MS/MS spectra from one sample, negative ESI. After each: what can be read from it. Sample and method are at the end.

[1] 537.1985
[<p m="164.0475" h="6"/>;<p m="175.0401" h="7"/> C10H7O3-;<p m="176.0478" h="19"/> C10H8O3-•;<p m="179.0714" h="17"/> C10H11O3-;<p m="190.0638" h="11"/> C11H10O3-•;<p m="191.0716" h="100"/> C11H11O3-;<p m="327.1241" h="18"/> C19H19O5-;<p m="345.1348" h="14"/> C19H21O6-;<p m="375.1452" h="42"/> C20H23O7-;<p m="537.1985" h="15"/> C26H33O12- (precursor)]
Result: Likely olivil 4-O-glucopyranoside, COc1cc(CC2(O)COC(c3ccc(OC4OC(CO)C(O)C(O)C4O)c(OC)c3)C2CO)ccc1O or a close isomer (C26H34O12, [M-H]-). Likely class: Lignan glycosides. (p = 0.77). Collision energy 27.5.

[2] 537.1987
[<p m="151.0402" h="14"/> C8H7O3-;<p m="191.0711" h="9"/> C11H11O3-;<p m="267.0670" h="6"/> C16H11O4-;<p m="282.0899" h="40"/> C17H14O4-•;<p m="297.1136" h="100"/> C18H17O4-;<p m="312.1009" h="20"/> C18H16O5-•;<p m="327.1244" h="56"/> C19H19O5-;<p m="345.1347" h="15"/> C19H21O6-;<p m="375.1451" h="68"/> C20H23O7-;<p m="537.1983" h="30"/> C26H33O12- (precursor)]
Result: [M-H]- of C26H34O12; a weak lead is COc1cc(C2OCC(C(O)c3ccc(OC4OC(CO)C(O)C(O)C4O)c(OC)c3)C2CO)ccc1O or something close to it. Likely class: Lignan glycosides. (p = 0.52). Collision energy 27.5.
Possible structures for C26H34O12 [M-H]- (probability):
- COc1cc(C(O)C2COC(c3ccc(OC4OC(CO)C(O)C(O)C4O)c(OC)c3)C2CO)ccc1O: 30%
- COc1cc(C2OCC(C(O)c3ccc(OC4OC(CO)C(O)C(O)C4O)c(OC)c3)C2CO)ccc1O: 15%
- olivil 4-O-glucopyranoside, COc1cc(CC2(O)COC(c3ccc(OC4OC(CO)C(O)C(O)C4O)c(OC)c3)C2CO)ccc1O: 3%
- something else: 52%

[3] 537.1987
[<p m="149.0245" h="28"/> C8H5O3-;<p m="150.0322" h="23"/> C8H6O3-•;<p m="164.0479" h="27"/> C9H8O3-•;<p m="165.0556" h="59"/> C9H9O3-;<p m="195.0664" h="25"/> C10H11O4-;<p m="312.1007" h="55"/> C18H16O5-•;<p m="327.1241" h="100"/> C19H19O5-;<p m="345.1343" h="23"/> C19H21O6-;<p m="375.1455" h="41"/> C20H23O7-;<p m="537.1932" h="15"/> C26H33O12- (precursor)]
Result: C26H33O12-; most likely C26H34O12 as [M-H]-. No structure assigned. Likely class: Lignan glycosides. (p = 0.94). Collision energy 27.5.
Possible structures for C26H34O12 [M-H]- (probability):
- COc1cc(C(O)C2COC(c3ccc(OC4OC(CO)C(O)C(O)C4O)c(OC)c3)C2CO)ccc1O: 8%
- Olivil 4'-O-glucoside, COc1cc(C2OCC(O)(Cc3ccc(OC4OC(CO)C(O)C(O)C4O)c(OC)c3)C2CO)ccc1O: 3%
- something else: 89%

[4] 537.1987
[<p m="122.0374" h="18"/> C7H6O2-•;<p m="146.0374" h="26"/> C9H6O2-•;<p m="161.0608" h="22"/> C10H9O2-;<p m="164.0479" h="25"/> C9H8O3-•;<p m="176.0479" h="14"/> C10H8O3-•;<p m="179.0715" h="100"/> C10H11O3-;<p m="180.0428" h="20"/> C9H8O4-•;<p m="191.0716" h="66"/> C11H11O3-;<p m="195.0665" h="41"/> C10H11O4-;<p m="375.1451" h="83"/> C20H23O7-]
Result: Likely olivil 4-O-glucopyranoside, COc1cc(CC2(O)COC(c3ccc(OC4OC(CO)C(O)C(O)C4O)c(OC)c3)C2CO)ccc1O or a close isomer (C26H34O12, [M-H]-). (p = 0.75). Collision energy 27.5.

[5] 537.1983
[<p m="175.0401" h="3"/>;<p m="176.0478" h="19"/> C10H8O3-•;<p m="190.0633" h="7"/>;<p m="191.0715" h="100"/> C11H11O3-;<p m="327.1241" h="18"/> C19H19O5-;<p m="357.1348" h="3"/>;<p m="375.1453" h="34"/> C20H23O7-;<p m="537.1937" h="6"/> C26H33O12- (precursor)]
Result: Likely olivil 4-O-glucopyranoside, COc1cc(CC2(O)COC(c3ccc(OC4OC(CO)C(O)C(O)C4O)c(OC)c3)C2CO)ccc1O or a close isomer (C26H34O12, [M-H]-). Likely class: Lignan glycosides. (p = 0.75). Collision energy 27.5.

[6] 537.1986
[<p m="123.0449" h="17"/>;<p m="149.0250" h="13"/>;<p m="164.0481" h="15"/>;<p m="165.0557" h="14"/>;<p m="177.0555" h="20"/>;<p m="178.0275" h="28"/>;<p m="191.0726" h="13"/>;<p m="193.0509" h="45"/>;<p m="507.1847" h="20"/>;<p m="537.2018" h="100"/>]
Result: No formula scored well. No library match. Collision energy 27.5.

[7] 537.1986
[<p m="151.0399" h="16"/> C8H7O3-;<p m="191.0717" h="10"/> C11H11O3-;<p m="267.0669" h="7"/> C16H11O4-;<p m="282.0902" h="39"/> C17H14O4-•;<p m="297.1134" h="100"/> C18H17O4-;<p m="312.1022" h="12"/>;<p m="327.1238" h="31"/> C19H19O5-;<p m="345.1353" h="21"/> C19H21O6-;<p m="375.0997" h="4"/>;<p m="375.1453" h="75"/> C20H23O7-]
Result: [M-H]- of C26H34O12; a weak lead is COc1cc(C2OCC(C(O)c3ccc(OC4OC(CO)C(O)C(O)C4O)c(OC)c3)C2CO)ccc1O or something close to it. Likely class: Lignan glycosides. (p = 0.52). Collision energy 27.5.
Possible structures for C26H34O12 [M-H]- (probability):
- COc1cc(C(O)C2COC(c3ccc(OC4OC(CO)C(O)C(O)C4O)c(OC)c3)C2CO)ccc1O: 30%
- COc1cc(C2OCC(C(O)c3ccc(OC4OC(CO)C(O)C(O)C4O)c(OC)c3)C2CO)ccc1O: 15%
- olivil 4-O-glucopyranoside, COc1cc(CC2(O)COC(c3ccc(OC4OC(CO)C(O)C(O)C4O)c(OC)c3)C2CO)ccc1O: 3%
- something else: 52%

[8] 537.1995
[<p m="133.0142" h="11"/> C4H5O5-;<p m="151.0400" h="20"/> C8H7O3-;<p m="191.0720" h="7"/> C11H11O3-;<p m="267.0669" h="11"/> C16H11O4-;<p m="282.0901" h="41"/> C17H14O4-•;<p m="297.1134" h="100"/> C18H17O4-;<p m="312.1002" h="11"/> C18H16O5-•;<p m="327.1239" h="32"/> C19H19O5-;<p m="345.1345" h="24"/> C19H21O6-;<p m="375.1454" h="64"/> C20H23O7-]
Result: [M-H]- of C26H34O12; a weak lead is COc1cc(C2OCC(C(O)c3ccc(OC4OC(CO)C(O)C(O)C4O)c(OC)c3)C2CO)ccc1O or something close to it. Likely class: Lignan glycosides. (p = 0.52). Collision energy 27.5.
Possible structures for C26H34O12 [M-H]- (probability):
- COc1cc(C(O)C2COC(c3ccc(OC4OC(CO)C(O)C(O)C4O)c(OC)c3)C2CO)ccc1O: 30%
- COc1cc(C2OCC(C(O)c3ccc(OC4OC(CO)C(O)C(O)C4O)c(OC)c3)C2CO)ccc1O: 15%
- olivil 4-O-glucopyranoside, COc1cc(CC2(O)COC(c3ccc(OC4OC(CO)C(O)C(O)C4O)c(OC)c3)C2CO)ccc1O: 3%
- something else: 52%

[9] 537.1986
[<p m="72.9931" h="18"/> C2HO3-;<p m="137.0244" h="100"/> C7H5O3-;<p m="151.0402" h="26"/> C8H7O3-;<p m="300.0994" h="22"/> C17H16O5-•;<p m="312.1011" h="60"/> C18H16O5-•;<p m="327.1225" h="11"/>;<p m="330.1114" h="39"/> C18H18O6-•;<p m="345.1344" h="87"/> C19H21O6-;<p m="360.1213" h="11"/> C19H20O7-•;<p m="375.1458" h="54"/> C20H23O7-]
Result: [M+HCOO]- of C25H32O10; a weak lead is Massonianoside B, COc1cc(C2Oc3c(O)cc(CCCO)cc3C2CO)ccc1OC1OC(C)C(O)C(O)C1O or something close to it. (p = 0.56). Collision energy 27.5.
Possible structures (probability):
- Massonianoside B, COc1cc(C2Oc3c(O)cc(CCCO)cc3C2CO)ccc1OC1OC(C)C(O)C(O)C1O as [M+HCOO]-: 56%
- COc1cc(C2OCC(Cc3ccc(OC4OC(CO)C(O)C(O)C4O)c(OC)c3)C2(O)CO)ccc1O as [M-H]-: 7%
- something else: 37%

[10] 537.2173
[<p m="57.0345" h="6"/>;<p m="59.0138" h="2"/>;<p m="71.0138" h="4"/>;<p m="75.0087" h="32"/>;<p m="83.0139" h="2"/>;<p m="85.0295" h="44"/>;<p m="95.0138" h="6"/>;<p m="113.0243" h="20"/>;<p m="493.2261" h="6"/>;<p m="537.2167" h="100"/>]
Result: By mass alone: 113.0243 C5H5O3-, 95.0138 C5H3O2-, 85.0295 C4H5O2-, 75.0087 C2H3O3-, 71.0138 C3H3O2-, 59.0138 C2H3O2-, 57.0345 C3H5O-. No formula scored well. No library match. Collision energy 27.5.

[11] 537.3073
[<p m="59.0138" h="100"/> C2H3O2-;<p m="333.2420" h="7"/>;<p m="537.3008" h="9"/>]
Result: Tentative composition C29H45O9-. (p = 0.58). Collision energy 27.5.

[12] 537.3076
[<p m="59.0138" h="100"/> C2H3O2-;<p m="71.0138" h="4"/>;<p m="495.2989" h="4"/>]
Result: Tentative composition C29H45O9-. (p = 0.58). Collision energy 27.5.

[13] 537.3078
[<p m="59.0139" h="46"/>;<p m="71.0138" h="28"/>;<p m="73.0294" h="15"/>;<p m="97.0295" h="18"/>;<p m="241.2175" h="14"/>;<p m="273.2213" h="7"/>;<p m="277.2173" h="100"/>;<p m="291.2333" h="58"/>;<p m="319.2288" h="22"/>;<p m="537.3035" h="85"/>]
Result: Tentative formulas, best first: C29H45O9- 0.76; C30H41N4O5- 0.23. If C29H45O9-: fragments: 319.2288 C20H31O3-, 291.2333 C19H31O2-, 277.2173 C18H29O2-, 241.2175 C15H29O2-, 97.0295 C5H5O2-, 73.0294 C3H5O2-, 71.0138 C3H3O2-, 59.0139 C2H3O2-. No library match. Collision energy 27.5.

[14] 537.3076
[<p m="59.0138" h="100"/> C2H3O2-;<p m="477.2886" h="4"/>;<p m="537.3125" h="4"/> C29H45O9- (precursor)]
Result: Tentative composition C29H45O9-. (p = 0.58). Collision energy 27.5.

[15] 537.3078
[<p m="59.0138" h="7"/> C2H3O2-;<p m="71.0138" h="4"/> C3H3O2-;<p m="113.0246" h="5"/> C5H5O3-;<p m="139.0396" h="5"/> C7H7O3-;<p m="277.2176" h="100"/> C18H29O2-]
Result: Tentative composition C29H45O9-. (p = 0.61). Collision energy 27.5.

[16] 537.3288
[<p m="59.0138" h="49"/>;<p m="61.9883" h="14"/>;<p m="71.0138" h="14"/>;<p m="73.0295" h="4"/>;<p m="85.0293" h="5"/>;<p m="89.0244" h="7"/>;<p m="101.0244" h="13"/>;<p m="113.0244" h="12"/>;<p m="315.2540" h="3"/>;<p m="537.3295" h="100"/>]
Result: By mass alone: 113.0244 C5H5O3-, 101.0244 C4H5O3-, 89.0244 C3H5O3-, 85.0293 C4H5O2-, 73.0295 C3H5O2-, 71.0138 C3H3O2-, 59.0138 C2H3O2-. Tentative formulas, best first: C27H45N4O7- 0.28. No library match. Collision energy 27.5.

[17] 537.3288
[<p m="59.0138" h="62"/> C2H3O2-;<p m="71.0139" h="16"/> C3H3O2-;<p m="73.0295" h="7"/> C3H5O2-;<p m="85.0296" h="7"/> C4H5O2-;<p m="89.0244" h="14"/> C3H5O3-;<p m="101.0245" h="21"/> C4H5O3-;<p m="113.0244" h="13"/> C5H5O3-;<p m="119.0348" h="3"/> C4H7O4-;<p m="161.0245" h="11"/> C9H5O3-;<p m="537.3316" h="100"/> C25H50N2O8P- (precursor)]
Result: Tentative composition C25H50N2O8P-. This spectrum alone may not be enough to confirm it. (p = 0.55). Collision energy 27.5.

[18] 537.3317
[<p m="78.9591" h="8"/> O3P-;<p m="224.0696" h="7"/> C7H15NO5P-;<p m="255.2333" h="100"/> C16H31O2-;<p m="480.3104" h="78"/> C23H47NO7P-;<p m="537.3348" h="25"/> C25H50N2O8P- (precursor)]
Result: C25H50N2O8P-; most likely C25H51N2O8P as [M-H]-. No structure assigned. Likely class: Glycerophospholipids. (p = 0.84). Collision energy 27.5.
Possible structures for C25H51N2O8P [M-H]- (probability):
- CCCCCCCCCCCCCCCC(=O)OCC(COP(=O)(O)OCCN(C)C)OC(=O)NC (in silico): 15%
- something else: 85%

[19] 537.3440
[<p m="97.0659" h="9"/> C6H9O-;<p m="125.0972" h="100"/> C8H13O-;<p m="169.0866" h="4"/> C9H13O3-;<p m="185.1183" h="4"/> C10H17O3-;<p m="187.0977" h="53"/> C9H15O4-;<p m="243.1240" h="4"/> C12H19O5-;<p m="255.2337" h="6"/> C16H31O2-;<p m="261.1340" h="13"/> C12H21O6-;<p m="293.2125" h="69"/> C18H29O3-;<p m="537.3441" h="77"/> C30H49O8- (precursor)]
Result: Tentative composition C30H49O8-. (p = 0.51). Collision energy 27.5.

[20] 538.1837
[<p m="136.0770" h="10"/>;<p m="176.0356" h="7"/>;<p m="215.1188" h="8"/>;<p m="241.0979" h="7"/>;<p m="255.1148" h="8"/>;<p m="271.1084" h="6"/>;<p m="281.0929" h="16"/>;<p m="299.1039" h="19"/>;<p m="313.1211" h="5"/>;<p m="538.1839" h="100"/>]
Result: By mass alone: 136.0770 C8H10NO-. Tentative formulas, best first: C27H28N3O9- 0.09. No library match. Collision energy 27.5.

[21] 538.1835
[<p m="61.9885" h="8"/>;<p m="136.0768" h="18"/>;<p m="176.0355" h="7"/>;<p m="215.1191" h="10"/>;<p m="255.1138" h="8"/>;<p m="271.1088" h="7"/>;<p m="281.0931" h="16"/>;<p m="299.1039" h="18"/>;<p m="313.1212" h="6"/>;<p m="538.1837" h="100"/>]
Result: By mass alone: 136.0768 C8H10NO-. Tentative formulas, best first: C27H28N3O9- 0.28. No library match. Collision energy 27.5.

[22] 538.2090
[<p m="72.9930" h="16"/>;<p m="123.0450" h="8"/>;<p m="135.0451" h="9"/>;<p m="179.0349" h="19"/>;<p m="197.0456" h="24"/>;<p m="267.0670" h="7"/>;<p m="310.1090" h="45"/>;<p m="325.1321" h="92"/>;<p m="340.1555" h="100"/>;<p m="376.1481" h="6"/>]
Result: Tentative formulas, best first: C29H32NO9- 0.82. If C29H32NO9-: assigned ions: 340.1555 C20H22NO4-, 310.1090 C18H16NO4-, 267.0670 C16H11O4-, 197.0456 C9H9O5-, 179.0349 C9H7O4-, 135.0451 C8H7O2-, 123.0450 C7H7O2-, 72.9930 C2HO3-. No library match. Collision energy 27.5.

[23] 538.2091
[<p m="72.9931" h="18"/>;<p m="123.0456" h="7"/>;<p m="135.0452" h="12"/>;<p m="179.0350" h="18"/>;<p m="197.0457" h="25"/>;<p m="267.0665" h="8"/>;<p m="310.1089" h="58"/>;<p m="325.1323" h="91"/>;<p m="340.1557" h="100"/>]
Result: Tentative formulas, best first: C29H32NO9- 0.76. If C29H32NO9-: main product ions: 340.1557 C20H22NO4-, 310.1089 C18H16NO4-, 267.0665 C16H11O4-, 197.0457 C9H9O5-, 179.0350 C9H7O4-, 135.0452 C8H7O2-, 123.0456 C7H7O2-, 72.9931 C2HO3-. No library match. Collision energy 27.5.

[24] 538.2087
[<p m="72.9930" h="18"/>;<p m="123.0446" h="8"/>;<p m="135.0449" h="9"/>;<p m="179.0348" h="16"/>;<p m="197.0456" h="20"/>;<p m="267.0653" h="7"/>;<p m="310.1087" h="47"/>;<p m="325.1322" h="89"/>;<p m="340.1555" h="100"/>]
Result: Tentative formulas, best first: C29H32NO9- 0.85. If C29H32NO9-: fragment formulas: 340.1555 C20H22NO4-, 310.1087 C18H16NO4-, 197.0456 C9H9O5-, 179.0348 C9H7O4-, 135.0449 C8H7O2-, 123.0446 C7H7O2-, 72.9930 C2HO3-. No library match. Collision energy 27.5.

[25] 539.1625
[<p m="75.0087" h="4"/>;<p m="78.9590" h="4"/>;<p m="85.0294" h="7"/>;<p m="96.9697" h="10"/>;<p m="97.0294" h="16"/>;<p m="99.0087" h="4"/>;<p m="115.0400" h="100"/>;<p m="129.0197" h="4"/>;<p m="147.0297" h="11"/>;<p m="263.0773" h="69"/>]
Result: By mass alone: 115.0400 C5H7O3-, 97.0294 C5H5O2-, 85.0294 C4H5O2-. No formula scored well. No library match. Collision energy 27.5.

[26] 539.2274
[<p m="59.0137" h="7"/> C2H3O2-;<p m="71.0136" h="3"/> C3H3O2-;<p m="85.0292" h="1"/> C4H5O2-;<p m="89.0241" h="2"/> C3H5O3-;<p m="101.0243" h="5"/> C4H5O3-;<p m="113.0246" h="1"/> C5H5O3-;<p m="127.1343" h="1"/>;<p m="479.2498" h="5"/> C22H39O11-;<p m="503.2527" h="2"/>;<p m="539.2258" h="100"/> C24H40ClO11- (precursor)]
Result: Tentative composition C24H40ClO11-. (p = 0.79). Collision energy 27.5.

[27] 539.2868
[<p m="59.0138" h="17"/> C2H3O2-;<p m="299.2005" h="7"/>;<p m="317.2124" h="100"/> C20H29O3-;<p m="479.2644" h="11"/> C26H39O8-]
Result: C28H43O10-; most likely C26H40O8 as [M+CH3COO]-. No structure assigned. (p = 0.90). Collision energy 27.5.

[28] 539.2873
[<p m="61.9882" h="7"/>;<p m="75.0088" h="11"/> C2H3O3-;<p m="99.0086" h="7"/> C4H3O3-;<p m="147.0300" h="20"/> C5H7O5-;<p m="171.1030" h="9"/> C9H15O3-;<p m="195.1389" h="13"/> C12H19O2-;<p m="223.1345" h="10"/> C13H19O3-;<p m="275.2028" h="18"/> C18H27O2-;<p m="293.2127" h="81"/> C18H29O3-;<p m="539.2863" h="100"/> C28H43O10- (precursor)]
Result: Tentative composition C28H43O10-. (p = 0.69). Collision energy 27.5.

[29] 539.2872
[<p m="59.0139" h="23"/> C2H3O2-;<p m="317.2125" h="100"/> C20H29O3-;<p m="479.2649" h="6"/> C26H39O8-]
Result: C28H43O10-; most likely C26H40O8 as [M+CH3COO]-. No structure assigned. (p = 0.90). Collision energy 27.5.

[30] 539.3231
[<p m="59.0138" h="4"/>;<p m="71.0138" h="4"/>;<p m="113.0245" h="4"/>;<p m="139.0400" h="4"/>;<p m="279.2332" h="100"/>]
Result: Tentative formulas, best first: C29H47O9- 0.89. If C29H47O9-: assigned ions: 279.2332 C18H31O2-, 113.0245 C5H5O3-, 71.0138 C3H3O2-. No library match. Collision energy 27.5.

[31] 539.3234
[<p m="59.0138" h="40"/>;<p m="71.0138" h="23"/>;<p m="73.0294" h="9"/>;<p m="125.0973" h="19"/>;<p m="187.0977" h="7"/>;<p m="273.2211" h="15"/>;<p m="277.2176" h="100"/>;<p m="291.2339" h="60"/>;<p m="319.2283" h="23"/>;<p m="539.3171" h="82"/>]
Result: By mass alone: 125.0973 C8H13O-, 73.0294 C3H5O2-, 71.0138 C3H3O2-, 59.0138 C2H3O2-. Tentative formulas, best first: C30H43N4O5- 0.19. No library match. Collision energy 27.5.

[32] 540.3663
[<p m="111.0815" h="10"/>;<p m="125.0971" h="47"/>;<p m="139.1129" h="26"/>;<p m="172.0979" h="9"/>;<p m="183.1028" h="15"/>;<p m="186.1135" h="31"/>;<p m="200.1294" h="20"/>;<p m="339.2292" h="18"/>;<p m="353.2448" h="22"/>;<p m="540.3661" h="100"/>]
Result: By mass alone: 172.0979 C8H14NO3-, 139.1129 C9H15O-, 125.0971 C8H13O-, 111.0815 C7H11O-. Tentative formulas, best first: C28H50N3O7- 0.18. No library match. Collision energy 27.5.

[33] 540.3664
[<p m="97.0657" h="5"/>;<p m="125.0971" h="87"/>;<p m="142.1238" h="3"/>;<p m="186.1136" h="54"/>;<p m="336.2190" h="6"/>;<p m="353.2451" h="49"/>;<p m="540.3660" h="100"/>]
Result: By mass alone: 125.0971 C8H13O-, 97.0657 C6H9O-. Tentative formulas, best first: C28H50N3O7- 0.28. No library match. Collision energy 27.5.

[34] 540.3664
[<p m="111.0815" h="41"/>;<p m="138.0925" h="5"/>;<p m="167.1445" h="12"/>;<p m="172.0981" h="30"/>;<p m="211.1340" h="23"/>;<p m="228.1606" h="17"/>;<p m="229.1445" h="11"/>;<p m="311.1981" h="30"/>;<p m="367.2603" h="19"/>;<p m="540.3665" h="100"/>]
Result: By mass alone: 172.0981 C8H14NO3-, 167.1445 C11H19O-, 138.0925 C8H12NO-, 111.0815 C7H11O-. Tentative formulas, best first: C28H50N3O7- 0.14. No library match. Collision energy 27.5.

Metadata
Organism listed for the study: Coptis chinensis
MS platform: Q Exactive
Dataset: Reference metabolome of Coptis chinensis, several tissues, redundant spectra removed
